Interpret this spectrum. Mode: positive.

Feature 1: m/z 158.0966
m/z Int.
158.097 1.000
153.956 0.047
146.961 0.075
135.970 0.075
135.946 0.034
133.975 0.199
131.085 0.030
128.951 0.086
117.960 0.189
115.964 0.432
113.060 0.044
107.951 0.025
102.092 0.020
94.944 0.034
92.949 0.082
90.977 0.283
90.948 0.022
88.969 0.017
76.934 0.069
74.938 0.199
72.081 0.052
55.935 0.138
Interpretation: Best ion formula, uncertain: C11H12N+. May be an in-source fragment. Much of the strong signal is not assigned to this ion. RT 591 s.

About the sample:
Instrument: Q Exactive HF
Preparation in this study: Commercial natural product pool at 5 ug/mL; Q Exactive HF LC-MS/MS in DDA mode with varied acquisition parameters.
Method: DDA, isolation window setting 3
Material: commercial natural products pool
Dose: 5 ug/mL
Project: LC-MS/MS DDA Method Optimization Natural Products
